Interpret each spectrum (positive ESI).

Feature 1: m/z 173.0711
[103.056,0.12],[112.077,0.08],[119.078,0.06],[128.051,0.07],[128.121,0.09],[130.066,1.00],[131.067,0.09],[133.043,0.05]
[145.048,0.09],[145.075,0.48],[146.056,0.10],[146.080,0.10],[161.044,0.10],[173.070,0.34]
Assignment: Composition C10H9N2O+; not identified further. A better scan would help confirm this. RT 0.6 min.

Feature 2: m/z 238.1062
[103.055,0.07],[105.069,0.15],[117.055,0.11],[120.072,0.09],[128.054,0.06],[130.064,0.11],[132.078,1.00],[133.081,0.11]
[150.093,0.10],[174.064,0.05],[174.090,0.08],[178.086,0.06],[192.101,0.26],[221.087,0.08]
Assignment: Tentatively 2-[(2-methoxyacetyl)amino]-3-phenylpropanoic acid, COCC(=O)NC(Cc1ccccc1)C(=O)O or a related isomer (C12H15NO4, [M+H]+). Likely class: Carboxylic acids and derivatives. RT 0.7 min.
Annotated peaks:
  103.055: C8H7+
  105.069: C8H9+
  117.055: C5H9O3+
  130.064: C9H8N+
  174.090: C11H12NO+
  178.086: C10H12NO2+
  192.101: C11H14NO2+
Candidates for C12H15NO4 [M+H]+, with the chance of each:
  2-[(2-methoxyacetyl)amino]-3-phenylpropanoic acid, COCC(=O)NC(Cc1ccccc1)C(=O)O: 0.33
  N-lactoyl-phenylalanine, CC(O)C(=O)NC(Cc1ccccc1)C(=O)O: 0.05
  something else: 0.62

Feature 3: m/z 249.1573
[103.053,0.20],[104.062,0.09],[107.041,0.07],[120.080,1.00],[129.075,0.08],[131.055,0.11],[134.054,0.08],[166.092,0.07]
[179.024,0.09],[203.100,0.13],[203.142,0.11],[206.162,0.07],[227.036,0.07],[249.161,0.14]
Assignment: Ion formula probably C14H21N2O2+. A better scan would help confirm this. RT 3.2 min.
Annotated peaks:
  103.053: C8H7+
  120.080: C8H10N+
  249.161: precursor

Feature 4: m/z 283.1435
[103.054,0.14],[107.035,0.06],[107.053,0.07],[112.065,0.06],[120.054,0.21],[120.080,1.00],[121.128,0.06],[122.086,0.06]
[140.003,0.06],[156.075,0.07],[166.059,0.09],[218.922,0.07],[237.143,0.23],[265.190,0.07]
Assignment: Likely formula C17H18N2O2 ([M+H]+, ion C17H19N2O2+). RT 3.5 min.
Annotated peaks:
  103.054: C8H7+
  120.080: C8H10N+

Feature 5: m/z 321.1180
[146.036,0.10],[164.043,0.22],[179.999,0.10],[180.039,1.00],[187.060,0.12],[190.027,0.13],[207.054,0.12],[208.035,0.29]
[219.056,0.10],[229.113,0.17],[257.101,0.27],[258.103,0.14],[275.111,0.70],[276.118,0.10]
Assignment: Precursor loses CH2O2 to 275.111, CH2O2 + H2O to 257.101. No confident formula. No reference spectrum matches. RT 3.5 min.

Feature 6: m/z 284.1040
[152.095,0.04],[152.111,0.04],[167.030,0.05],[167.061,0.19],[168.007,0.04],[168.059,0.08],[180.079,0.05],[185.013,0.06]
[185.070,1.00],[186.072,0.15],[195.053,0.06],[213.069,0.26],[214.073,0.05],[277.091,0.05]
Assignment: Ion formula probably C15H14N3O3+. A better scan would help confirm this. RT 3.6 min.
Annotated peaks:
  167.061: C11H7N2+
  180.079: C13H10N+
  185.070: C11H9N2O+
  195.053: C12H7N2O+
Candidates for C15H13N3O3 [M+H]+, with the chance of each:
  2-(9H-pyrido[3,4-b]indole-3-carbonylamino)propanoic acid, CC(NC(=O)c1cc2c(cn1)[nH]c1ccccc12)C(=O)O: 0.29
  something else: 0.71

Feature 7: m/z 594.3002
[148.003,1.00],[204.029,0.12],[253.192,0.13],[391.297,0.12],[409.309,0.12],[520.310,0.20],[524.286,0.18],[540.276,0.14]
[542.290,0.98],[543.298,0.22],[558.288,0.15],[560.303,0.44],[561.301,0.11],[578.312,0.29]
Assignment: Ion formula probably C29H49NNaO8S+. A better scan would help confirm this. RT 4.5 min.
Annotated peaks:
  520.310: C29H46NO5S+

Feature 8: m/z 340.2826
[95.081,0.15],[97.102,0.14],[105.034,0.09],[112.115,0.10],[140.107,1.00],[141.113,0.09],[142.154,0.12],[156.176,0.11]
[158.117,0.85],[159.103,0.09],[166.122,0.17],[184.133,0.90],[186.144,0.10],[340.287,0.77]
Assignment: Ranked ion formulas (unconfirmed): C20H38NO3+ 0.34. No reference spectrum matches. RT 4.6 min.

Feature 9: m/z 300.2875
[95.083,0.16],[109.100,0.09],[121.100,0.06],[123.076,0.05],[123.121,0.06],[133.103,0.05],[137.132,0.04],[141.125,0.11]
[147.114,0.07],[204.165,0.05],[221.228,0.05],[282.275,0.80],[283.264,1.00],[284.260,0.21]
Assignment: Tentatively Palmitoylethanolamide, CCCCCCCCCCCCCCCC(=O)NCCO or a related isomer (C18H37NO2, [M+H]+). A better scan would help confirm this. RT 6.8 min.
Annotated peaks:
  109.100: C8H13+
  121.100: C9H13+
  137.132: C10H17+
  282.275: C18H36NO+
  283.264: C18H35O2+
Candidates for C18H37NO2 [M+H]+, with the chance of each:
  Palmitoylethanolamide, CCCCCCCCCCCCCCCC(=O)NCCO: 0.35
  something else: 0.65

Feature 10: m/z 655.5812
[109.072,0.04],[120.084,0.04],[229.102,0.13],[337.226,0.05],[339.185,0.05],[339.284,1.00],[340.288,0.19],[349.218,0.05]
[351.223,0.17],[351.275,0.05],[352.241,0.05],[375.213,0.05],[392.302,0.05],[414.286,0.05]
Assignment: Ion formula probably C38H80NaO6+. RT 7.5 min.
Annotated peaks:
  339.284: C19H40NaO3+
  351.275: C18H39O6+

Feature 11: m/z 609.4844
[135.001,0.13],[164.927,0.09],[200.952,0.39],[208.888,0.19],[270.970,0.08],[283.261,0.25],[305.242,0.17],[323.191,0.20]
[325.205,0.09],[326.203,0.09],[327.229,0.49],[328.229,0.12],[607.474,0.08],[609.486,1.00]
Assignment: Ion formula probably C40H65O4+. RT 9.6 min.

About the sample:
Source given for the study: animalia
Acquired on: maXis
Preparation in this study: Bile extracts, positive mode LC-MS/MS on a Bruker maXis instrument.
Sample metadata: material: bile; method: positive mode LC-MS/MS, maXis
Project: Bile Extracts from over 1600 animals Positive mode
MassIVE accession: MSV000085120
